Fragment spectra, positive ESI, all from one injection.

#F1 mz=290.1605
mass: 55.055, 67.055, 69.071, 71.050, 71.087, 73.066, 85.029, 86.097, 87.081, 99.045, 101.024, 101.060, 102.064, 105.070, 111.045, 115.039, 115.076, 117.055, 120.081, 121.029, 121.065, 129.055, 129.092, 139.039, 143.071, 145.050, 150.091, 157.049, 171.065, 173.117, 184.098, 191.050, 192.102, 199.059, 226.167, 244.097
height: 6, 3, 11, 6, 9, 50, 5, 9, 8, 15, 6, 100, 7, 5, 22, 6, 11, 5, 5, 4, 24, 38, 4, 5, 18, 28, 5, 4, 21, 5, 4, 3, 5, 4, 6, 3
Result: Likely formula C13H20O6 ([M+NH4]+, ion C13H24NO6+). Estimated probability 0.78. Retention 332 s.
Peak formulas, by exact mass: 192.102: C11H14NO2+ | 184.098: C9H14NO3+ | 173.117: C9H17O3+ | 171.065: C8H11O4+ | 150.091: C9H12NO+ | 145.050: C6H9O4+ | 143.071: C7H11O3+ | 139.039: C7H7O3+ | 129.092: C7H13O2+ | 129.055: C6H9O3+ | 121.065: C8H9O+ | 117.055: C5H9O3+ | 115.076: C6H11O2+ | 115.039: C5H7O3+ | 111.045: C6H7O2+ | 105.070: C8H9+ | 101.060: C5H9O2+ | 101.024: C4H5O3+ | 99.045: C5H7O2+ | 87.081: C5H11O+ | 85.029: C4H5O2+ | 73.066: C4H9O+ | 71.087: C5H11+ | 71.050: C4H7O+ | 69.071: C5H9+ | 55.055: C4H7+

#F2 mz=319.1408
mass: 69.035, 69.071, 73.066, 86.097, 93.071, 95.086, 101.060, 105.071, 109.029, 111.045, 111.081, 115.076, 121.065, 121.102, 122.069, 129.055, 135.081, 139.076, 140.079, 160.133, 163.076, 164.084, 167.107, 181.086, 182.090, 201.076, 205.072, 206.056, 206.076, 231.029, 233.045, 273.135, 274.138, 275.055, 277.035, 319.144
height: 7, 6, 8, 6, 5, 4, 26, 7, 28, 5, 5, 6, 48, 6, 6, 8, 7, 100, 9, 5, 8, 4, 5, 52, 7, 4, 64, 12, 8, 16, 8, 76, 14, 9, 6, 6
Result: Fragments with one fitting formula: 135.081 C9H11O+, 129.055 C6H9O3+, 121.102 C9H13+, 121.065 C8H9O+, 115.076 C6H11O2+, 111.081 C7H11O+, 109.029 C6H5O2+, 105.071 C8H9+, 101.060 C5H9O2+, 86.097 C5H12N+, 69.071 C5H9+, 69.035 C4H5O+. Formula candidates: C15H19N4O4+ 0.35. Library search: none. Retention 332 s.

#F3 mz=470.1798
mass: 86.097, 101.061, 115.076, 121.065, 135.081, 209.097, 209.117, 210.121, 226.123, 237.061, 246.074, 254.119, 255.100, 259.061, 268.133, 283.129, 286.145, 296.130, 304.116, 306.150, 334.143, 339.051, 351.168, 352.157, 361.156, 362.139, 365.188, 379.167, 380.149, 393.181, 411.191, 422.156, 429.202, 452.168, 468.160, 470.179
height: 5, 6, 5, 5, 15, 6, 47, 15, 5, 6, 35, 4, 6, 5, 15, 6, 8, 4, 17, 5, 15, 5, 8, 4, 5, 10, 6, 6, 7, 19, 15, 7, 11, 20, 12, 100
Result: Fragments with one fitting formula: 135.081 C9H11O+, 121.065 C8H9O+, 115.076 C6H11O2+, 101.061 C5H9O2+, 86.097 C5H12N+. No formula scored well. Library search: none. Retention 333 s.

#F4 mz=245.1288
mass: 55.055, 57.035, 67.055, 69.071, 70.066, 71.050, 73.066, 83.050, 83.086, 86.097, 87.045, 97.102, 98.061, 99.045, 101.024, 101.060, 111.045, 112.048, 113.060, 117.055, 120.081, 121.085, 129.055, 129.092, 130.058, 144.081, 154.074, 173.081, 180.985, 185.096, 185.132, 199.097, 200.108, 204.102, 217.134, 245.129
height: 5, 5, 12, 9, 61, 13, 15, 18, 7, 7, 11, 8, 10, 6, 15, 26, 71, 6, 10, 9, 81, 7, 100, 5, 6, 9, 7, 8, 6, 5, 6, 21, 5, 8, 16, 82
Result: Composition C14H17N2O2+; not identified further. This scan alone may not settle the call. Estimated probability 0.98. Retention 331 s.
Peak formulas, by exact mass: 245.129: C14H17N2O2+ precursor | 217.134: C13H17N2O+ | 204.102: C12H14NO2+ | 200.108: C13H14NO+ | 185.096: C13H13O+ | 144.081: C10H10N+ | 129.092: C7H13O2+ | 120.081: C8H10N+ | 113.060: C6H9O2+ | 111.045: C6H7O2+ | 101.060: C5H9O2+ | 99.045: C5H7O2+ | 98.061: C5H8NO+ | 97.102: C7H13+ | 87.045: C4H7O2+ | 86.097: C5H12N+ | 83.086: C6H11+ | 83.050: C5H7O+ | 73.066: C4H9O+ | 71.050: C4H7O+ | 70.066: C4H8N+ | 69.071: C5H9+ | 67.055: C5H7+ | 57.035: C3H5O+

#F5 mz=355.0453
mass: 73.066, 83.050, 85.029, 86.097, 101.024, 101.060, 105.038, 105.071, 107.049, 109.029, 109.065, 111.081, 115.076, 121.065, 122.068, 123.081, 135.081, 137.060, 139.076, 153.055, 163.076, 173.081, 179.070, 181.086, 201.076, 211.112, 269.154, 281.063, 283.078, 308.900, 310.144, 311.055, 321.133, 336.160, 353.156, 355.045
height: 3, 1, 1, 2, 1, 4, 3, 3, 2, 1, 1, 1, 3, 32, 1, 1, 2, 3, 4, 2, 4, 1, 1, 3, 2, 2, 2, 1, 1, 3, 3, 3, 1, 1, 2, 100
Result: Fragments with one fitting formula: 135.081 C9H11O+, 121.065 C8H9O+, 115.076 C6H11O2+, 107.049 C7H7O+, 105.071 C8H9+, 101.060 C5H9O2+, 86.097 C5H12N+, 73.066 C4H9O+. Formula candidates: C10H17N2O8P2+ 0.42. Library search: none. Retention 331 s.

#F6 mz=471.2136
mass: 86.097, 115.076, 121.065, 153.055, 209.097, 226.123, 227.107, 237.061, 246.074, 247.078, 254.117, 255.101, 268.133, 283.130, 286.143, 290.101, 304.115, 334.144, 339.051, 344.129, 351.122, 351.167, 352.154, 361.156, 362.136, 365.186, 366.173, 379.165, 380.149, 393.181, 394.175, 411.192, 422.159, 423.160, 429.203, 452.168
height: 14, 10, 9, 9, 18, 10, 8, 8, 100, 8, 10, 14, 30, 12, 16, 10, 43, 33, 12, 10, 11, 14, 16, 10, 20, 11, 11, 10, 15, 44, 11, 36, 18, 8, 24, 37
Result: Mass differences fit C2H2O to 429.203. Fragments with one fitting formula: 153.055 C8H9O3+, 121.065 C8H9O+, 115.076 C6H11O2+, 86.097 C5H12N+. No formula scored well. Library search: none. Retention 332 s.

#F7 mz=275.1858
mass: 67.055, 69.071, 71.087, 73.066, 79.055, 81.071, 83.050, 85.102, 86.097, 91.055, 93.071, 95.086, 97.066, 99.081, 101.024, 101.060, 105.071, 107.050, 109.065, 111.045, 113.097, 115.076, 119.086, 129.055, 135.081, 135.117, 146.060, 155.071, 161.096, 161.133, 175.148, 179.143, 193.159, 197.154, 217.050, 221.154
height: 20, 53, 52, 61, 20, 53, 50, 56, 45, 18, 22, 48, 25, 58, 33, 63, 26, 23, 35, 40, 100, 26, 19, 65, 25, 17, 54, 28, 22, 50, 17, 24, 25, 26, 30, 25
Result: Fragments with one fitting formula: 129.055 C6H9O3+, 115.076 C6H11O2+, 113.097 C7H13O+, 101.060 C5H9O2+, 101.024 C4H5O3+, 99.081 C6H11O+, 97.066 C6H9O+, 95.086 C7H11+, 86.097 C5H12N+, 85.102 C6H13+, 83.050 C5H7O+, 81.071 C6H9+, 73.066 C4H9O+, 71.087 C5H11+, 69.071 C5H9+, 67.055 C5H7+. Commonly read as 86.097 (leucine or isoleucine immonium), though other structures fit. No formula scored well. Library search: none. Retention 332 s.

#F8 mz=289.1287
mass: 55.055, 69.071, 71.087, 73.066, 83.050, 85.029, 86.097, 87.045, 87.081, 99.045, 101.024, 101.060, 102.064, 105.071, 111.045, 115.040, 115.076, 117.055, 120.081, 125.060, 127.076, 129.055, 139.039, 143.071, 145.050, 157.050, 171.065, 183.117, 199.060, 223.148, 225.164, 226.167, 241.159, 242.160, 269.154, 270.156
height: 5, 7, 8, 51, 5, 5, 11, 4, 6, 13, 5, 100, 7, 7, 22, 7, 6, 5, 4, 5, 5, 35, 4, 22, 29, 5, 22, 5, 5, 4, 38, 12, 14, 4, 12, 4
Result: Mass differences fit C6H10O4 to 143.071. Fragments with one fitting formula: 143.071 C7H11O3+, 129.055 C6H9O3+, 127.076 C7H11O2+, 117.055 C5H9O3+, 115.076 C6H11O2+, 115.040 C5H7O3+, 111.045 C6H7O2+, 105.071 C8H9+, 101.060 C5H9O2+, 101.024 C4H5O3+, 99.045 C5H7O2+, 87.081 C5H11O+, 86.097 C5H12N+, 73.066 C4H9O+, 69.071 C5H9+. No formula scored well. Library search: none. Retention 332 s.

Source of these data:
Source: Fusarium fujikuroi
MS platform: Q Exactive
Study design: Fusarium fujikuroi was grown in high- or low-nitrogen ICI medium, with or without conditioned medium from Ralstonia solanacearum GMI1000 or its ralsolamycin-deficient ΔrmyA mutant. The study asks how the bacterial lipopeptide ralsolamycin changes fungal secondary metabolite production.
Run details: material: culture extract; treatment: unconditioned medium control; medium: low-nitrogen ICI medium (6 mM NH4NO3)
Data set: Fusarium
Keywords: Co-Culture 10% ICI 100% ICI
Accession: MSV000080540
